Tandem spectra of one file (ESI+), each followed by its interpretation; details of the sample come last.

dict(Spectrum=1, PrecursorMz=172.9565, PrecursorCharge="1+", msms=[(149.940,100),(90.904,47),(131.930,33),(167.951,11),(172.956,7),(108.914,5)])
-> Likely inorganic or metal-containing ion. (p = 0.80). RT 3.4 min.

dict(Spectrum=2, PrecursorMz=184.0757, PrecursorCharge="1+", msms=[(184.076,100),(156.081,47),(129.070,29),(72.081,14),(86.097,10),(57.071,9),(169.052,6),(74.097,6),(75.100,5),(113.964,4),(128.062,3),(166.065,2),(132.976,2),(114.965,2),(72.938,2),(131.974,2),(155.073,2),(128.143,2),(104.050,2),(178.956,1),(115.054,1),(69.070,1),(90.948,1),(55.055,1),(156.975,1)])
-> Likely formula C12H9NO ([M+H]+, ion C12H10NO+). (p = 0.86). RT 3.3 min.
Ranked candidates for C12H9NO [M+H]+: Phenoxazine, c1ccc2c(c1)Nc1ccccc1O2 (30%); 4-imino-3-phenylcyclohexa-2,5-dien-1-one, N=C1C=CC(=O)C=C1c1ccccc1 (17%); something else (53%)

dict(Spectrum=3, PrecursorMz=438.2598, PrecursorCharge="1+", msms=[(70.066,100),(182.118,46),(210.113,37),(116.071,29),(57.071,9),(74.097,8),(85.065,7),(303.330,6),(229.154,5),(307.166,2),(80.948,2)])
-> Likely formula C22H35N3O6 ([M+H]+, ion C22H36N3O6+). (p = 0.86). RT 3.5 min.

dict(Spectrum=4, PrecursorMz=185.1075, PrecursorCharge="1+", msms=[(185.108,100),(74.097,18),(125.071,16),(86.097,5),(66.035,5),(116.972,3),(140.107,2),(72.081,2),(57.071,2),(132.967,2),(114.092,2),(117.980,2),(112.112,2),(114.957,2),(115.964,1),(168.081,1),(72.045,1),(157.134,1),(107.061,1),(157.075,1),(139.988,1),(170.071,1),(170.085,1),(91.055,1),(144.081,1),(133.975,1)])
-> Likely formula C12H12N2 ([M+H]+, ion C12H13N2+). RT 3.2 min.

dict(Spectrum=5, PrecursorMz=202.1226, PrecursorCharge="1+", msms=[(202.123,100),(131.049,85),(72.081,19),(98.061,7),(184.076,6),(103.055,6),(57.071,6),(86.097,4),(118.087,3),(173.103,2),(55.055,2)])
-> Likely 1-Cinnamoylpyrrolidine, O=C(C=Cc1ccccc1)N1CCCC1 (C13H15NO, [M+H]+). (p = 0.80). RT 3.3 min.
Ranked candidates for C13H15NO [M+H]+: 1-Cinnamoylpyrrolidine, O=C(C=Cc1ccccc1)N1CCCC1 (80%); something else (20%)

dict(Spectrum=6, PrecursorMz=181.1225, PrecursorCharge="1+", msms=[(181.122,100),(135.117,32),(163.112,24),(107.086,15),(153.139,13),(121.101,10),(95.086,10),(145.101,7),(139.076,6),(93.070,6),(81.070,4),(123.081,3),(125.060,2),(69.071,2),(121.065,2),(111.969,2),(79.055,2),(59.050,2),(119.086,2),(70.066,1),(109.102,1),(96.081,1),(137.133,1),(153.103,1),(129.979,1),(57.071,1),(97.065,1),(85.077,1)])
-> Likely Dihydroactinidiolide, CC1(C)CCCC2(C)OC(=O)C=C12 (C11H16O2, [M+H]+). Class: Benzofurans. (p = 0.82). RT 3.5 min.
Ranked candidates for C11H16O2 [M+H]+: Dihydroactinidiolide, CC1(C)CCCC2(C)OC(=O)C=C12 (82%); something else (18%)

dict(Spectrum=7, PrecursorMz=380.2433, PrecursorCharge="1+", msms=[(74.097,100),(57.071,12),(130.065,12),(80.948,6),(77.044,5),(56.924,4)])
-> Tentative composition C21H34NO5+. (p = 0.69). RT 3.4 min.

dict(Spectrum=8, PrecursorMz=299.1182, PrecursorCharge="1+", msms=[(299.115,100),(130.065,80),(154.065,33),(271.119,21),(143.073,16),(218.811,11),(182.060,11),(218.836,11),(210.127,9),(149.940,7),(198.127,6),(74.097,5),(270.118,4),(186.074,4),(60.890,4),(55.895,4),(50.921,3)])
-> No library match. Ranked ion formulas (unconfirmed): C20H15N2O+ 0.55. Top candidate: [M+H]+ of C20H14N2O. By mass alone: 130.065 C9H8N+, 74.097 C4H12N+. RT 3.4 min.

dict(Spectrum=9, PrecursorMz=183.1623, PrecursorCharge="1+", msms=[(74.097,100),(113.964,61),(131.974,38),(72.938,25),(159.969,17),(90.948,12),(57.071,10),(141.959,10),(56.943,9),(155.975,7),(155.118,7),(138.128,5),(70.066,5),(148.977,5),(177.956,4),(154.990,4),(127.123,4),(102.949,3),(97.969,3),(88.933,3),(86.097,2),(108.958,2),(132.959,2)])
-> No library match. No formula scored well. By mass alone: 138.128 C9H16N+, 74.097 C4H12N+. RT 3.5 min.

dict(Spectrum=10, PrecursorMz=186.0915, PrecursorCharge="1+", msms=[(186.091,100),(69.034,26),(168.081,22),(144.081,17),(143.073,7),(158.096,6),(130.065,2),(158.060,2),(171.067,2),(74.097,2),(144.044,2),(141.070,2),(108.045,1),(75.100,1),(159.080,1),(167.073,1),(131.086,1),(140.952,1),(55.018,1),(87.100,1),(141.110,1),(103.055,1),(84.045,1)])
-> Likely formula C12H11NO ([M+H]+, ion C12H12NO+). (p = 0.86). RT 3.1 min.
Ranked candidates for C12H11NO [M+H]+: N-(2-ethynylphenyl)but-2-enamide, C#Cc1ccccc1NC(=O)C=CC (5%); 1-(1H-indol-3-yl)but-2-en-1-one, CC=CC(=O)c1c[nH]c2ccccc12 (5%); something else (90%)

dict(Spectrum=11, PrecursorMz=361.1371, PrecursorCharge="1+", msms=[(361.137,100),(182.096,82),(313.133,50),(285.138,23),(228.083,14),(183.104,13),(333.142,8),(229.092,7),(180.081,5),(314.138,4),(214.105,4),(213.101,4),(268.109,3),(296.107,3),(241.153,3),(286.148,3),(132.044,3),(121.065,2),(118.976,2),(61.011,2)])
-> Tentative composition C22H21N2OS+. (p = 0.83). RT 3.1 min.

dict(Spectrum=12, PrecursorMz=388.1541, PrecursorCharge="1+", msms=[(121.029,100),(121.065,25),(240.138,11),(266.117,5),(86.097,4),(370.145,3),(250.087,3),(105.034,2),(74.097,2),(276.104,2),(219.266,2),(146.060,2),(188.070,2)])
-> Tentative composition C24H22NO4+. (p = 0.50). RT 3.4 min.

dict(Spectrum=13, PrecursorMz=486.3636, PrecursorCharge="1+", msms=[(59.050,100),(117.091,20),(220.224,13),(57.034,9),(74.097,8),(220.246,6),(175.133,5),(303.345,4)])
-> Tentative composition C23H52NO9+. (p = 0.57). RT 3.2 min.
Ranked candidates for C23H48O9 [M+NH4]+: CC(CO)OCC(C)OCC(C)OCC(C)OCC(C)OCC(C)OCC(C)OCCO (in silico) (11%); CC(O)COC(C)COC(C)COC(C)COC(C)COC(C)COC(C)COCCO (in silico) (3%); something else (86%)

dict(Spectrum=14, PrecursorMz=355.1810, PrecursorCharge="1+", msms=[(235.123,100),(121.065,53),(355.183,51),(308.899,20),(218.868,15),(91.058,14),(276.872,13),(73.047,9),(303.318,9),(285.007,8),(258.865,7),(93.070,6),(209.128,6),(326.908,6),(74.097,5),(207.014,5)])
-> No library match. Ranked ion formulas (unconfirmed): C24H23N2O+ 0.16. By mass alone: 121.065 C8H9O+, 93.070 C7H9+. RT 3.2 min.

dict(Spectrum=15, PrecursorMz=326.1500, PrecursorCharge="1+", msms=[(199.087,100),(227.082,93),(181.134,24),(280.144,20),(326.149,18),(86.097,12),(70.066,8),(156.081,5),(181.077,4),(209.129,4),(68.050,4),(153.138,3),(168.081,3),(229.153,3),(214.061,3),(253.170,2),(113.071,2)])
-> Likely Cc1nc(C(=O)NC(C(=O)O)C(C)C)cc2c1[nH]c1ccccc12 (C18H19N3O3, [M+H]+). (p = 0.74). RT 3.3 min.
Ranked candidates for C18H19N3O3 [M+H]+: Cc1nc(C(=O)NC(C(=O)O)C(C)C)cc2c1[nH]c1ccccc12 (74%); something else (26%)

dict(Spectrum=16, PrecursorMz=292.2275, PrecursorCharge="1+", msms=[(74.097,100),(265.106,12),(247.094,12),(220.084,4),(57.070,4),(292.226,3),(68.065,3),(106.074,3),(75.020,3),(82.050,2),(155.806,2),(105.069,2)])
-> Tentative composition C18H30NO2+. (p = 0.53). RT 3.5 min.

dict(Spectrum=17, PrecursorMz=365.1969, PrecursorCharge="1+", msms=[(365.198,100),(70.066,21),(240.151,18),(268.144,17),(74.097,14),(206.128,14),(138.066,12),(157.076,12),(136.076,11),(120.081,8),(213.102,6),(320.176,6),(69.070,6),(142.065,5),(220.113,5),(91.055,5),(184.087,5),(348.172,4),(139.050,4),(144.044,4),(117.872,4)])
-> Likely formula C21H24N4O2 ([M+H]+, ion C21H25N4O2+). (p = 0.83). RT 3.3 min.

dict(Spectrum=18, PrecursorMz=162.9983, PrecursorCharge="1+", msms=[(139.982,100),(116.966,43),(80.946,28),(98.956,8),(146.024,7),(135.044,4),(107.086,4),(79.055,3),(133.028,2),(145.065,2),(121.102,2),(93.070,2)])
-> Likely inorganic or metal-containing ion. A better scan would help confirm this. (p = 0.78). RT 3.4 min.

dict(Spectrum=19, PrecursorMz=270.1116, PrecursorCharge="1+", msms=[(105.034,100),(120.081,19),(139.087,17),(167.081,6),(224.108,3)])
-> Likely N-Benzoyl-l-phenylalanine, O=C(NC(Cc1ccccc1)C(=O)O)c1ccccc1 (C16H15NO3, [M+H]+). (p = 0.87). RT 3.3 min.
Ranked candidates for C16H15NO3 [M+H]+: N-Benzoyl-l-phenylalanine, O=C(NC(Cc1ccccc1)C(=O)O)c1ccccc1 (87%); something else (13%)

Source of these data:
Sample origin: Bacillus subtilis
Treatment: sulfadimethoxine
Dataset: ChemProp2-Xenobiotic Metabolism
Tags: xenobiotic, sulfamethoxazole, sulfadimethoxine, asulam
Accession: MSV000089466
